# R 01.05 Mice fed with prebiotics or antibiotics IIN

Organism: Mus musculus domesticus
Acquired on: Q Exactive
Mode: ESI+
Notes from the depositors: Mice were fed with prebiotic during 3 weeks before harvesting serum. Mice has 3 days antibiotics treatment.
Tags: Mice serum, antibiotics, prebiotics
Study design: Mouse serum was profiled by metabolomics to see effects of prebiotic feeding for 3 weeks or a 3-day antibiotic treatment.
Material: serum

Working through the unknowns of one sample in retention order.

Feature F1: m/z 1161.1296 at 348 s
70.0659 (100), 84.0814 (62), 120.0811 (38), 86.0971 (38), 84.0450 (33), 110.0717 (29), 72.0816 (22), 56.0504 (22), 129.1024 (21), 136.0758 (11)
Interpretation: Small ions: 120.0811 C8H10N+, 110.0717 C5H8N3+, 86.0971 C5H12N+, 84.0814 C5H10N+, 84.0450 C4H6NO+, 72.0816 C4H10N+, 70.0659 C4H8N+, 56.0504 C3H6N+.

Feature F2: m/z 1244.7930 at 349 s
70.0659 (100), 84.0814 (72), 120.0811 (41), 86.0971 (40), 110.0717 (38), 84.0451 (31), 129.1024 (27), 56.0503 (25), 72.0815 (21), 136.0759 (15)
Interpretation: Small ions: 120.0811 C8H10N+, 110.0717 C5H8N3+, 86.0971 C5H12N+, 84.0814 C5H10N+, 84.0451 C4H6NO+, 72.0815 C4H10N+, 70.0659 C4H8N+, 56.0503 C3H6N+.

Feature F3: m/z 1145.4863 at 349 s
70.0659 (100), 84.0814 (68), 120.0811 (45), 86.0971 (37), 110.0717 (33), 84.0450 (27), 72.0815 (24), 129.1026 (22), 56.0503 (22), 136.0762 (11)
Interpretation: Small ions: 136.0762 C8H10NO+, 120.0811 C8H10N+, 110.0717 C5H8N3+, 86.0971 C5H12N+, 84.0814 C5H10N+, 84.0450 C4H6NO+, 72.0815 C4H10N+, 70.0659 C4H8N+, 56.0503 C3H6N+.

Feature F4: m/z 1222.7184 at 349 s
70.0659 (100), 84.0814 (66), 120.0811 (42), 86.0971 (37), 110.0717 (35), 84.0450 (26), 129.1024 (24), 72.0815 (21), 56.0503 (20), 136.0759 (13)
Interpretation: Small ions: 120.0811 C8H10N+, 110.0717 C5H8N3+, 86.0971 C5H12N+, 84.0814 C5H10N+, 84.0450 C4H6NO+, 72.0815 C4H10N+, 70.0659 C4H8N+, 56.0503 C3H6N+.

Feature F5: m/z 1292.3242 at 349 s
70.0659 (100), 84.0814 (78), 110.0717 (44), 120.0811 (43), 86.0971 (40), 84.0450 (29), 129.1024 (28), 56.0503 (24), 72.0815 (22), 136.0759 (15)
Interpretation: Small ions: 120.0811 C8H10N+, 110.0717 C5H8N3+, 86.0971 C5H12N+, 84.0814 C5H10N+, 84.0450 C4H6NO+, 72.0815 C4H10N+, 70.0659 C4H8N+, 56.0503 C3H6N+.

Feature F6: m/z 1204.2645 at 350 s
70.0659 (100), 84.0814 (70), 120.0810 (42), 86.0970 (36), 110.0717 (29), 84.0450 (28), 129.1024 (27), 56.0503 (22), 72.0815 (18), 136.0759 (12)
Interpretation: Small ions: 120.0810 C8H10N+, 110.0717 C5H8N3+, 86.0970 C5H12N+, 84.0814 C5H10N+, 84.0450 C4H6NO+, 72.0815 C4H10N+, 70.0659 C4H8N+, 56.0503 C3H6N+.

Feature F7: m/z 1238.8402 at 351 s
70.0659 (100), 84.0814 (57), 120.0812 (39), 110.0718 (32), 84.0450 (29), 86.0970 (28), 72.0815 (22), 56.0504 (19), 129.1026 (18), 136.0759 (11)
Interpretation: Small ions: 120.0812 C8H10N+, 110.0718 C5H8N3+, 86.0970 C5H12N+, 84.0814 C5H10N+, 84.0450 C4H6NO+, 72.0815 C4H10N+, 70.0659 C4H8N+, 56.0504 C3H6N+.

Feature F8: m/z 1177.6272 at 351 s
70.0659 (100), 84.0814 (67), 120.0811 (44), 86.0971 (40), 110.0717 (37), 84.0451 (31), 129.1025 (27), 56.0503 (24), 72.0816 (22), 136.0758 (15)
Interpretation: Small ions: 120.0811 C8H10N+, 110.0717 C5H8N3+, 86.0971 C5H12N+, 84.0814 C5H10N+, 84.0451 C4H6NO+, 72.0816 C4H10N+, 70.0659 C4H8N+, 56.0503 C3H6N+.

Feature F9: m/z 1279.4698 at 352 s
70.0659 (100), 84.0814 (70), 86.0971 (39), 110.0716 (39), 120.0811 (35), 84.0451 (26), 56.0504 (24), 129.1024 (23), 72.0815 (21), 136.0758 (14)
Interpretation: Small ions: 120.0811 C8H10N+, 110.0716 C5H8N3+, 86.0971 C5H12N+, 84.0814 C5H10N+, 84.0451 C4H6NO+, 72.0815 C4H10N+, 70.0659 C4H8N+, 56.0504 C3H6N+.

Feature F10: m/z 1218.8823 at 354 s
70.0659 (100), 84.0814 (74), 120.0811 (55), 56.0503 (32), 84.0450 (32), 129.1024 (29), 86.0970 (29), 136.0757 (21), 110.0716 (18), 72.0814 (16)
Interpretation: Small ions: 120.0811 C8H10N+, 110.0716 C5H8N3+, 86.0970 C5H12N+, 84.0814 C5H10N+, 84.0450 C4H6NO+, 72.0814 C4H10N+, 70.0659 C4H8N+, 56.0503 C3H6N+.

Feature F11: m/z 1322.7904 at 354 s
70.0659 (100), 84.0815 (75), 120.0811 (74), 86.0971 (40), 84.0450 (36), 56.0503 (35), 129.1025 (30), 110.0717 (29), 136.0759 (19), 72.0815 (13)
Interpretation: Small ions: 120.0811 C8H10N+, 110.0717 C5H8N3+, 86.0971 C5H12N+, 84.0815 C5H10N+, 84.0450 C4H6NO+, 72.0815 C4H10N+, 70.0659 C4H8N+, 56.0503 C3H6N+.

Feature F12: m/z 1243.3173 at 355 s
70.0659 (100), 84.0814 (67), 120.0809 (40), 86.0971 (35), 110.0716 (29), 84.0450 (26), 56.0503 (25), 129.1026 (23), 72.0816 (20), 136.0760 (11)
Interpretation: Small ions: 120.0809 C8H10N+, 110.0716 C5H8N3+, 86.0971 C5H12N+, 84.0814 C5H10N+, 84.0450 C4H6NO+, 72.0816 C4H10N+, 70.0659 C4H8N+, 56.0503 C3H6N+.

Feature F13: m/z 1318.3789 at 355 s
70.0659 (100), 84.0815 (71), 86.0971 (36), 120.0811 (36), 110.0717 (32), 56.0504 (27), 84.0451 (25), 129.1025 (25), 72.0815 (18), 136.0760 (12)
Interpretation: Small ions: 120.0811 C8H10N+, 110.0717 C5H8N3+, 86.0971 C5H12N+, 84.0815 C5H10N+, 84.0451 C4H6NO+, 72.0815 C4H10N+, 70.0659 C4H8N+, 56.0504 C3H6N+.

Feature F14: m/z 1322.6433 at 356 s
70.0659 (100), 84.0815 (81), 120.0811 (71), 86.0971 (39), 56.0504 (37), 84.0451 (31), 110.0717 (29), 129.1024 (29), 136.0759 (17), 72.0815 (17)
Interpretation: Small ions: 120.0811 C8H10N+, 110.0717 C5H8N3+, 86.0971 C5H12N+, 84.0815 C5H10N+, 84.0451 C4H6NO+, 72.0815 C4H10N+, 70.0659 C4H8N+, 56.0504 C3H6N+.

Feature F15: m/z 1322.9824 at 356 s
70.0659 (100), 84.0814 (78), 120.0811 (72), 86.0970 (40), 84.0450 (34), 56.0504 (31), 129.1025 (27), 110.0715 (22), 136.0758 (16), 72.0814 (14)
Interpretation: Small ions: 120.0811 C8H10N+, 110.0715 C5H8N3+, 86.0970 C5H12N+, 84.0814 C5H10N+, 84.0450 C4H6NO+, 72.0814 C4H10N+, 70.0659 C4H8N+, 56.0504 C3H6N+.

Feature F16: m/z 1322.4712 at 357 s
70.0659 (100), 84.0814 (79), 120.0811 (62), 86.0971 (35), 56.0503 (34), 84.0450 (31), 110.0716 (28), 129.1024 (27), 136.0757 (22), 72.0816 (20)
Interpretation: Small ions: 120.0811 C8H10N+, 110.0716 C5H8N3+, 86.0971 C5H12N+, 84.0814 C5H10N+, 84.0450 C4H6NO+, 72.0816 C4H10N+, 70.0659 C4H8N+, 56.0503 C3H6N+.

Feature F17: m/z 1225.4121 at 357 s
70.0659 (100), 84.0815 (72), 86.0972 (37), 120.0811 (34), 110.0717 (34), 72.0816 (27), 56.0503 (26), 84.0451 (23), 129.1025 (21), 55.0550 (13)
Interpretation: Small ions: 120.0811 C8H10N+, 110.0717 C5H8N3+, 86.0972 C5H12N+, 84.0815 C5H10N+, 84.0451 C4H6NO+, 72.0816 C4H10N+, 70.0659 C4H8N+, 56.0503 C3H6N+, 55.0550 C4H7+.

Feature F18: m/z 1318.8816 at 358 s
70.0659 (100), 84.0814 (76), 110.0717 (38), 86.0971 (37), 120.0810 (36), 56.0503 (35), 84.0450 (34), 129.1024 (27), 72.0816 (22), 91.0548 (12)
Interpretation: Small ions: 120.0810 C8H10N+, 110.0717 C5H8N3+, 91.0548 C7H7+, 86.0971 C5H12N+, 84.0814 C5H10N+, 84.0450 C4H6NO+, 72.0816 C4H10N+, 70.0659 C4H8N+, 56.0503 C3H6N+.

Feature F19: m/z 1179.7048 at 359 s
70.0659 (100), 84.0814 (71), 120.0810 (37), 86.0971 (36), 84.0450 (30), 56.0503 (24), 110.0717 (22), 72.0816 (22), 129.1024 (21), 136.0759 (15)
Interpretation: Small ions: 120.0810 C8H10N+, 110.0717 C5H8N3+, 86.0971 C5H12N+, 84.0814 C5H10N+, 84.0450 C4H6NO+, 72.0816 C4H10N+, 70.0659 C4H8N+, 56.0503 C3H6N+.

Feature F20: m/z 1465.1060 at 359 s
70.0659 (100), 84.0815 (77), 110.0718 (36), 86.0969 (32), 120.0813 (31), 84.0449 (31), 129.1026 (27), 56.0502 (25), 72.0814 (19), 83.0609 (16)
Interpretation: Small ions: 120.0813 C8H10N+, 110.0718 C5H8N3+, 86.0969 C5H12N+, 84.0815 C5H10N+, 84.0449 C4H6NO+, 83.0609 C4H7N2+, 72.0814 C4H10N+, 70.0659 C4H8N+, 56.0502 C3H6N+.

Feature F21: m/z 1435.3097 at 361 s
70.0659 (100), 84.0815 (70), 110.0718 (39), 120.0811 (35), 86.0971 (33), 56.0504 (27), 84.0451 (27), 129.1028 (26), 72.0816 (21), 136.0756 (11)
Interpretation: Small ions: 129.1028 C6H13N2O+, 120.0811 C8H10N+, 110.0718 C5H8N3+, 86.0971 C5H12N+, 84.0815 C5H10N+, 84.0451 C4H6NO+, 72.0816 C4H10N+, 70.0659 C4H8N+, 56.0504 C3H6N+.

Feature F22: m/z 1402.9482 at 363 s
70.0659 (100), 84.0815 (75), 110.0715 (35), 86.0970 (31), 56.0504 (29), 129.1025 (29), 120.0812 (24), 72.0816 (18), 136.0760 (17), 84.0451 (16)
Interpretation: Small ions: 120.0812 C8H10N+, 110.0715 C5H8N3+, 86.0970 C5H12N+, 84.0815 C5H10N+, 84.0451 C4H6NO+, 72.0816 C4H10N+, 70.0659 C4H8N+, 56.0504 C3H6N+.

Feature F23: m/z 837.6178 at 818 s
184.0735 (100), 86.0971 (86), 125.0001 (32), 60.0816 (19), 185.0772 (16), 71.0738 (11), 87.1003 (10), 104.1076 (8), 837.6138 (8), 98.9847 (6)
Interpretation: Small ions: 104.1076 C5H14NO+, 86.0971 C5H12N+, 60.0816 C3H10N+.

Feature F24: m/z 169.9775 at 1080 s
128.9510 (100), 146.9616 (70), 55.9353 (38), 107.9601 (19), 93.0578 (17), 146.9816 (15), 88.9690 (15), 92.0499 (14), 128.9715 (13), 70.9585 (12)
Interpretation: Reads as inorganic or metal-containing ion.
